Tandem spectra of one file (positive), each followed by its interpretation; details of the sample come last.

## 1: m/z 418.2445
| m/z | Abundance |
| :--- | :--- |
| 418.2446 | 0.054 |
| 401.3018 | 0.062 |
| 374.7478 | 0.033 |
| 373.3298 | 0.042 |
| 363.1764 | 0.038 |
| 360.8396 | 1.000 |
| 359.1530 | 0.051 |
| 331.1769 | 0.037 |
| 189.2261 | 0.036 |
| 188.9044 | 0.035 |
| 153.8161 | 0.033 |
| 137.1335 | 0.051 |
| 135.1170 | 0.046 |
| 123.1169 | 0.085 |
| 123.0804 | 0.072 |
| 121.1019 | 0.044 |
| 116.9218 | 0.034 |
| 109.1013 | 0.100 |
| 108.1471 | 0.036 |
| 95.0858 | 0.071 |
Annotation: By mass alone: 123.1169 C9H15+, 123.0804 C8H11O+, 109.1013 C8H13+, 95.0858 C7H11+. Formula: undetermined. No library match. Retention time: 8.0 min.

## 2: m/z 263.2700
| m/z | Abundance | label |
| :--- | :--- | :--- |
| 245.2270 | 0.048 |  |
| 245.1901 | 0.028 |  |
| 245.1539 | 0.080 |  |
| 245.1172 | 0.038 |  |
| 227.1434 | 0.023 |  |
| 217.1594 | 0.036 |  |
| 217.1233 | 0.024 |  |
| 205.1216 | 0.021 |  |
| 205.0855 | 0.022 |  |
| 203.1070 | 0.038 |  |
| 175.1118 | 0.023 |  |
| 151.1124 | 0.021 |  |
| 137.0961 | 0.037 |  |
| 135.1169 | 0.024 |  |
| 132.1385 | 1.000 | C7H18NO+ |
| 123.1168 | 0.026 |  |
| 123.0805 | 0.051 |  |
| 121.1013 | 0.029 |  |
| 109.1012 | 0.034 |  |
| 109.0650 | 0.019 |  |
| 104.9923 | 0.108 |  |
| 95.0855 | 0.024 |  |
Annotation: Tentative composition C14H35N2O2+. Confidence 0.74. Retention time: 8.0 min.

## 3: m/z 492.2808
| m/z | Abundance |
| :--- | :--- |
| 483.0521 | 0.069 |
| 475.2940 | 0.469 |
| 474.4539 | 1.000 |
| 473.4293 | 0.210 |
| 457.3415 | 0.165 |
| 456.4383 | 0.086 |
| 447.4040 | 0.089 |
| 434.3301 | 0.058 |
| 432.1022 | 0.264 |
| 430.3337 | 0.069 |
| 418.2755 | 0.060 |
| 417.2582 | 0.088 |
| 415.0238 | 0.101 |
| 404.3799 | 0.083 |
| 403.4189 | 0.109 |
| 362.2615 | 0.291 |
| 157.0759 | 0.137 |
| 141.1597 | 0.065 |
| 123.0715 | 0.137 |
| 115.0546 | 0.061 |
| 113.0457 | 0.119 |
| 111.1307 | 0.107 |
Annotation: Tentative composition C23H42NO10+. This scan alone may not settle the call. Retention time: 8.1 min.

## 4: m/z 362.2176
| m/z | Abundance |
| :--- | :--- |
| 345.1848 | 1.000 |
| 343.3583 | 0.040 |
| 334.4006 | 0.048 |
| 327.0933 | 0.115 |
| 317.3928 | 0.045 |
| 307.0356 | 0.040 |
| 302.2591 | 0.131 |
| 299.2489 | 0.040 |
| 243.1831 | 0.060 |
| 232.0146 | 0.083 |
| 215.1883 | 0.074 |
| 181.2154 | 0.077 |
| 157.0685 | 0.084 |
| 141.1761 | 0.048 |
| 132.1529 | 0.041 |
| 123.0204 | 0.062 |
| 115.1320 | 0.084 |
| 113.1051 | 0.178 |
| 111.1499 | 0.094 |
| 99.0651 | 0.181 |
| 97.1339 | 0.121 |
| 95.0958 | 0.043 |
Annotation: Tentative composition C17H32NO7+. This scan alone may not settle the call. Retention time: 8.1 min.

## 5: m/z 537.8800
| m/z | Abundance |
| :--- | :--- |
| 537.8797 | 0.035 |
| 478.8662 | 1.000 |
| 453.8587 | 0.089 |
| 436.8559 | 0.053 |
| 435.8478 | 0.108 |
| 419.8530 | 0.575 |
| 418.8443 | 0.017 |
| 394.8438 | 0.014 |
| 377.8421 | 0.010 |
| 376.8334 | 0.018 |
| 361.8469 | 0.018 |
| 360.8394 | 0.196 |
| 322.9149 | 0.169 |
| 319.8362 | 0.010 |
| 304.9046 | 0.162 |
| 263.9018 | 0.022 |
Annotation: Likely inorganic or metal-containing ion. Confidence 0.80. Retention time: 8.1 min.

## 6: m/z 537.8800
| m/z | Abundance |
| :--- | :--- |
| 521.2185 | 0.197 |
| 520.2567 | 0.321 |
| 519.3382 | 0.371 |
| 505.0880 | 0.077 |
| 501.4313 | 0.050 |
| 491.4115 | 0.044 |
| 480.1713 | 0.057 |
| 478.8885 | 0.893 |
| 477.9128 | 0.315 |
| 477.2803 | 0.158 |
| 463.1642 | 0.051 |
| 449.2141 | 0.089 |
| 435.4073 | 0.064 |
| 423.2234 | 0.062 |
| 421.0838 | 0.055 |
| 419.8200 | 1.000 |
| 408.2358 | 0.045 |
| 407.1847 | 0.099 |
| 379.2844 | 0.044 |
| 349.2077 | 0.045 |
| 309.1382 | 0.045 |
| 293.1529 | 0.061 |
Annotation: Likely inorganic or metal-containing ion. This scan alone may not settle the call. Confidence 0.78. Retention time: 8.1 min.

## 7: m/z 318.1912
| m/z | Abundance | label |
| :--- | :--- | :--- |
| 318.1878 | 0.045 | C15H28NO6+ precursor |
| 220.9221 | 0.026 |  |
| 203.0935 | 0.038 |  |
| 169.0864 | 0.065 | C9H13O3+ |
| 157.0859 | 0.407 | C8H13O3+ |
| 145.0499 | 0.052 | C6H9O4+ |
| 143.0709 | 0.037 |  |
| 141.0907 | 0.084 | C8H13O2+ |
| 137.0967 | 0.032 |  |
| 127.0757 | 0.040 | C7H11O2+ |
| 125.0599 | 0.058 | C7H9O2+ |
| 123.0804 | 0.078 | C8H11O+ |
| 115.0753 | 0.383 | C6H11O2+ |
| 113.0601 | 0.091 | C6H9O2+ |
| 111.0807 | 0.043 | C7H11O+ |
| 111.0443 | 0.042 | C6H7O2+ |
| 109.1012 | 0.052 | C8H13+ |
| 109.0647 | 0.034 |  |
| 101.0596 | 0.167 | C5H9O2+ |
| 99.0439 | 1.000 | C5H7O2+ |
| 97.0646 | 0.364 | C6H9O+ |
| 95.0853 | 0.074 | C7H11+ |
Annotation: C15H28NO6+; most likely C15H24O6 as [M+NH4]+. No structure assigned. Confidence 0.88. Retention time: 8.1 min.
Structure candidates for C15H24O6 [M+NH4]+, most likely first: CC=COC1C(C2COC(C)(C)O2)OC2OC(C)(C)OC21 (0.11); other (0.89)

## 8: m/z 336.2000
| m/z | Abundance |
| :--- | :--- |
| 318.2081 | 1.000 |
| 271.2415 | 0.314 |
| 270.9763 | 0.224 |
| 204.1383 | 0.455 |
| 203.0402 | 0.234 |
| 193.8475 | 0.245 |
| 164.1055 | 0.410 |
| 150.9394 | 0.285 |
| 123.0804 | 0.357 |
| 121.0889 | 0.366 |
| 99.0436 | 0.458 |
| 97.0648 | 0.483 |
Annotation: By mass alone: 123.0804 C8H11O+, 99.0436 C5H7O2+, 97.0648 C6H9O+. Formula: undetermined. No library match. Retention time: 8.2 min.

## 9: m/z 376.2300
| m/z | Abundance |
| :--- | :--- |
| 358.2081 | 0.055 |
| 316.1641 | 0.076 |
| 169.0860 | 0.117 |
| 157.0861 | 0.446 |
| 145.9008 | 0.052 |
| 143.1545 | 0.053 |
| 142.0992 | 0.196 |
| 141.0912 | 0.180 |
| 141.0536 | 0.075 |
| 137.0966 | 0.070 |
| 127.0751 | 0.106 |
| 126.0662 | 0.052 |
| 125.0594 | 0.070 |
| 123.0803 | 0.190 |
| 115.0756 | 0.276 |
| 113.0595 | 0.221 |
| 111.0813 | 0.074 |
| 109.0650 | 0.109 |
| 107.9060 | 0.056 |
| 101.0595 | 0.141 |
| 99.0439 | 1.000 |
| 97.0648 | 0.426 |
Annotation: Formula candidates: C16H35NNaO7+ 0.64. Top candidate: [M+Na]+ of C16H35NO7. Assuming C16H35NNaO7+: fragment formulas: 169.0860 C9H13O3+, 157.0861 C8H13O3+, 141.0912 C8H13O2+, 137.0966 C9H13O+, 127.0751 C7H11O2+, 125.0594 C7H9O2+, 123.0803 C8H11O+, 115.0756 C6H11O2+, 113.0595 C6H9O2+, 111.0813 C7H11O+, 109.0650 C7H9O+, 101.0595 C5H9O2+, 99.0439 C5H7O2+, 97.0648 C6H9O+. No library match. Retention time: 8.2 min.

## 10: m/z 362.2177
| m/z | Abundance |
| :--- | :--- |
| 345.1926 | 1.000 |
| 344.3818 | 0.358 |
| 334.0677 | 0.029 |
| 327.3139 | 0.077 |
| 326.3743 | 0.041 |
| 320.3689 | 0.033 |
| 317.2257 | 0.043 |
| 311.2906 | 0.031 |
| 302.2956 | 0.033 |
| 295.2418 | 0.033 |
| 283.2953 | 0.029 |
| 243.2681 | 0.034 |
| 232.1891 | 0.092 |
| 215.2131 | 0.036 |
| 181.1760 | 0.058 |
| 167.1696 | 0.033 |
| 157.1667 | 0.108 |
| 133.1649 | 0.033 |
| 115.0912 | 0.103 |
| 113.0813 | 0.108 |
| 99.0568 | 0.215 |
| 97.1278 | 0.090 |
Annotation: Tentative composition C17H32NO7+. This scan alone may not settle the call. Retention time: 8.3 min.

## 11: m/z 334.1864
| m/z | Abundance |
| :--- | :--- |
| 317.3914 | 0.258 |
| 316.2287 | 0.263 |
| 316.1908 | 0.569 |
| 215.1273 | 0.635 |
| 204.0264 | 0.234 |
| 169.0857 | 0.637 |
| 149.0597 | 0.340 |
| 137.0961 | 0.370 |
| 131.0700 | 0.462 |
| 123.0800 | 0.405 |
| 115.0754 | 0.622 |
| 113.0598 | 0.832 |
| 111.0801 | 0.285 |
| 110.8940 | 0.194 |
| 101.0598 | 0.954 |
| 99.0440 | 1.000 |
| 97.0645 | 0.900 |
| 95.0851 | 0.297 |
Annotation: By mass alone: 137.0961 C9H13O+, 131.0700 C6H11O3+, 115.0754 C6H11O2+, 113.0598 C6H9O2+, 111.0801 C7H11O+, 101.0598 C5H9O2+, 99.0440 C5H7O2+, 97.0645 C6H9O+. Formula candidates: C15H28NO7+ 0.27. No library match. Retention time: 8.3 min.

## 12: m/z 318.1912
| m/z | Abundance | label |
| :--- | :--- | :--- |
| 312.8384 | 0.039 |  |
| 294.8288 | 0.177 |  |
| 277.8238 | 0.047 |  |
| 276.8182 | 0.320 |  |
| 258.8080 | 0.068 |  |
| 203.0915 | 0.033 |  |
| 169.0864 | 0.046 | C9H13O3+ |
| 157.0862 | 0.391 | C8H13O3+ |
| 141.0912 | 0.079 | C8H13O2+ |
| 137.0962 | 0.050 | C9H13O+ |
| 127.0759 | 0.034 |  |
| 123.0805 | 0.070 | C8H11O+ |
| 115.0754 | 0.378 | C6H11O2+ |
| 113.0598 | 0.119 | C6H9O2+ |
| 111.0803 | 0.061 | C7H11O+ |
| 111.0443 | 0.047 | C6H7O2+ |
| 109.1010 | 0.043 | C8H13+ |
| 109.0650 | 0.085 | C7H9O+ |
| 101.0595 | 0.143 | C5H9O2+ |
| 99.0439 | 1.000 | C5H7O2+ |
| 97.0646 | 0.453 | C6H9O+ |
| 95.0854 | 0.088 | C7H11+ |
Annotation: C15H28NO6+; most likely C15H24O6 as [M+NH4]+. No structure assigned. Confidence 0.86. Retention time: 8.3 min.
Structure candidates for C15H24O6 [M+NH4]+, most likely first: CC=COC1C(C2COC(C)(C)O2)OC2OC(C)(C)OC21 (0.11); other (0.89)

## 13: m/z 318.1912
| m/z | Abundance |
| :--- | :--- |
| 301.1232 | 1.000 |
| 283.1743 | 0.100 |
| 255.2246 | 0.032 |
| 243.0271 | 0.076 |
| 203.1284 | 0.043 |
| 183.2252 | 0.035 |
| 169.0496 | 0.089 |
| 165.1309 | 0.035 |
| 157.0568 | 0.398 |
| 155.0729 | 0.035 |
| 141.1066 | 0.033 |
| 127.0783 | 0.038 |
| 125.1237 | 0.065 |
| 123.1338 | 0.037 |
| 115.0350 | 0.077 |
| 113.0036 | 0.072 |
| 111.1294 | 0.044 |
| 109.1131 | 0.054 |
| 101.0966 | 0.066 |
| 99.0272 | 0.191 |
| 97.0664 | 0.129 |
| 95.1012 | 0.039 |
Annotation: The ion is C15H28NO6+. This scan alone may not settle the call. Much of the strong signal is not assigned to this ion. Retention time: 8.3 min.

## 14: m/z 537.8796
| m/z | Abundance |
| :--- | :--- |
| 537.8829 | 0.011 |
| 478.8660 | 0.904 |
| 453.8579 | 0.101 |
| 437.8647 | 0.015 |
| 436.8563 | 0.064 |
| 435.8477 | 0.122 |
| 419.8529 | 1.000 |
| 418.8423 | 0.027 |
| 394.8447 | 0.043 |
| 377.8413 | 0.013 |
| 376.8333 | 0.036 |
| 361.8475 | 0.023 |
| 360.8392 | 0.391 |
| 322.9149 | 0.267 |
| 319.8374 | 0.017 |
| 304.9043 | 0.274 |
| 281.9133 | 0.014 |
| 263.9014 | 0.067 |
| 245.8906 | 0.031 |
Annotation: Likely inorganic or metal-containing ion. Confidence 0.80. Retention time: 8.3 min.

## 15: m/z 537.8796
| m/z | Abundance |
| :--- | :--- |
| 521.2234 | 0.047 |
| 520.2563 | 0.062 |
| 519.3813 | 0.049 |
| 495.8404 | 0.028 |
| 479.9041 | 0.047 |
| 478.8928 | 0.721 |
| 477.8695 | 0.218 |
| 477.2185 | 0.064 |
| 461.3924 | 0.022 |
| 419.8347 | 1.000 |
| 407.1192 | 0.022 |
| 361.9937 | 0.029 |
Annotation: Likely inorganic or metal-containing ion. This scan alone may not settle the call. Confidence 0.78. Retention time: 8.4 min.

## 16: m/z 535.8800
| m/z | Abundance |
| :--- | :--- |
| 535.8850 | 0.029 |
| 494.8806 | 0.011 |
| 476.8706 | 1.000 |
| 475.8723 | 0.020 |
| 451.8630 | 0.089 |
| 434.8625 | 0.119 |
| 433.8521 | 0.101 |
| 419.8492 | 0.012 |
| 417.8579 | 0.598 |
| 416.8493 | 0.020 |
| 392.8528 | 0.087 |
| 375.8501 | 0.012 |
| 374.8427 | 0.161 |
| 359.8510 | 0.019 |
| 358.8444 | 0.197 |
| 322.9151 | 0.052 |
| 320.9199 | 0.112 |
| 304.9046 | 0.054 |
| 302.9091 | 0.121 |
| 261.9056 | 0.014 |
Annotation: Likely inorganic or metal-containing ion. Confidence 0.80. Retention time: 8.4 min.

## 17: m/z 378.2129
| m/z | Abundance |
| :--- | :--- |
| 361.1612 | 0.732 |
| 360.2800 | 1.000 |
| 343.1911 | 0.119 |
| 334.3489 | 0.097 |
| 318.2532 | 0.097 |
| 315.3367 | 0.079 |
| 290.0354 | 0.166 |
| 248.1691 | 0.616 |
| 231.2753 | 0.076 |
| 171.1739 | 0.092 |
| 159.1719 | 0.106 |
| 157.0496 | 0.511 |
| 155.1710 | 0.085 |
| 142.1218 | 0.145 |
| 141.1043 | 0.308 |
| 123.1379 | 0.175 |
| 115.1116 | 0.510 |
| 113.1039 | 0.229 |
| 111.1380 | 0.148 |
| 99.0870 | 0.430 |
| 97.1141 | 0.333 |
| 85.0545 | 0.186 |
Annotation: By mass alone: 171.1739 C11H23O+, 157.0496 C7H9O4+, 115.1116 C7H15O+. Formula: undetermined. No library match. Retention time: 8.5 min.

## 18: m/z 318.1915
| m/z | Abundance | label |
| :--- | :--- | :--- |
| 294.8285 | 0.046 |  |
| 276.8185 | 0.054 |  |
| 276.0090 | 0.034 |  |
| 203.0914 | 0.040 | C9H15O5+ |
| 169.0871 | 0.045 |  |
| 165.0908 | 0.054 | C10H13O2+ |
| 157.0861 | 0.376 | C8H13O3+ |
| 145.0498 | 0.035 |  |
| 141.0909 | 0.076 | C8H13O2+ |
| 137.0965 | 0.049 | C9H13O+ |
| 127.0753 | 0.039 |  |
| 125.0961 | 0.041 | C8H13O+ |
| 125.0600 | 0.044 | C7H9O2+ |
| 123.0805 | 0.106 | C8H11O+ |
| 115.0754 | 0.335 | C6H11O2+ |
| 113.0598 | 0.132 | C6H9O2+ |
| 111.0804 | 0.049 | C7H11O+ |
| 109.0651 | 0.035 |  |
| 101.0595 | 0.152 | C5H9O2+ |
| 99.0440 | 1.000 | C5H7O2+ |
| 97.0646 | 0.420 | C6H9O+ |
| 95.0854 | 0.062 | C7H11+ |
Annotation: C15H28NO6+; most likely C15H24O6 as [M+NH4]+. No structure assigned. Confidence 0.87. Retention time: 8.5 min.
Structure candidates for C15H24O6 [M+NH4]+, most likely first: CC=COC1C(C2COC(C)(C)O2)OC2OC(C)(C)OC21 (0.11); other (0.89)

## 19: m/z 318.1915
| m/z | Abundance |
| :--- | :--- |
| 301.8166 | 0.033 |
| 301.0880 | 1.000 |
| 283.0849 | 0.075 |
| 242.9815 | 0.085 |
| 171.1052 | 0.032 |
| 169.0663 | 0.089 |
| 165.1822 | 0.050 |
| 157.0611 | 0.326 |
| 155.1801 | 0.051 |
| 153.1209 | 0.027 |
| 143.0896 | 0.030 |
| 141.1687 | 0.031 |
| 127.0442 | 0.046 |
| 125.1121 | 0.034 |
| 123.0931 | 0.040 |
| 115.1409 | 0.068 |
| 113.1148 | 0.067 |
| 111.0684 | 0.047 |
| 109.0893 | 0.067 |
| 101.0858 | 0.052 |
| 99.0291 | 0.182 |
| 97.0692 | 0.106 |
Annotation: The ion is C15H28NO6+. This scan alone may not settle the call. Much of the strong signal is not assigned to this ion. Retention time: 8.5 min.

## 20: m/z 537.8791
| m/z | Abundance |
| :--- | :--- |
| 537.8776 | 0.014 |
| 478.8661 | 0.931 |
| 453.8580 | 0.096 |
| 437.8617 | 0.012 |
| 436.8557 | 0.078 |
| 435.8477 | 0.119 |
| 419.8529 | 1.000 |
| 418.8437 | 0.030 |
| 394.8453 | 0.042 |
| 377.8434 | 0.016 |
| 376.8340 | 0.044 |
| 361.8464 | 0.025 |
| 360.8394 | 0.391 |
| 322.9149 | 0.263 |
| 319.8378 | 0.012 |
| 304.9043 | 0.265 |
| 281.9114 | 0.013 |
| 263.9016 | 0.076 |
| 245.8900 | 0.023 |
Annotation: Likely inorganic or metal-containing ion. Confidence 0.80. Retention time: 8.5 min.

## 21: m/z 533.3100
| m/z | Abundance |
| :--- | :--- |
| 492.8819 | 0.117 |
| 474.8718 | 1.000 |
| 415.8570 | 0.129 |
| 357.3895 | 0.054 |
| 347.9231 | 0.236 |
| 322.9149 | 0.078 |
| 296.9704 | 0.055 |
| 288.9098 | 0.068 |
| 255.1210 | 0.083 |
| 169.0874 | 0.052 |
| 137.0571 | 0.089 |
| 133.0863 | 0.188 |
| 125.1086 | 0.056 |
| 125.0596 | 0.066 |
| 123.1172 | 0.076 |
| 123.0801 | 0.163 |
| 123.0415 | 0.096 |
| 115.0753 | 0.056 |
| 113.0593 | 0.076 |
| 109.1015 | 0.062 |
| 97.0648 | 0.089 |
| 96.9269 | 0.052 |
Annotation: By mass alone: 133.0863 C6H13O3+, 125.0596 C7H9O2+, 123.1172 C9H15+, 123.0801 C8H11O+, 115.0753 C6H11O2+, 113.0593 C6H9O2+, 109.1015 C8H13+, 97.0648 C6H9O+. Commonly read as 133.0863 (polyethylene glycol unit), though other structures fit. Formula: undetermined. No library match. Retention time: 8.6 min.

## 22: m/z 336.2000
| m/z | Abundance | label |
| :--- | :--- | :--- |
| 318.2079 | 1.000 |  |
| 276.0975 | 0.299 |  |
| 275.9662 | 0.274 |  |
| 233.2366 | 0.287 |  |
| 222.1483 | 0.444 | C13H20NO2+ |
| 151.1105 | 0.275 |  |
| 138.0924 | 0.508 | C8H12NO+ |
| 131.0701 | 0.283 | C6H11O3+ |
| 123.0808 | 0.397 | C8H11O+ |
| 122.1447 | 0.282 |  |
| 113.0589 | 0.302 | C6H9O2+ |
| 97.0646 | 0.509 | C6H9O+ |
Annotation: Tentative composition C15H30NO7+. Another ion of the same compound would help confirm this. Confidence 0.51. Retention time: 8.6 min.

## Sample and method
MS platform: LTQ Velos ETD
Run type: blank
Method: LC-MS/MS lipidomics positive mode
Data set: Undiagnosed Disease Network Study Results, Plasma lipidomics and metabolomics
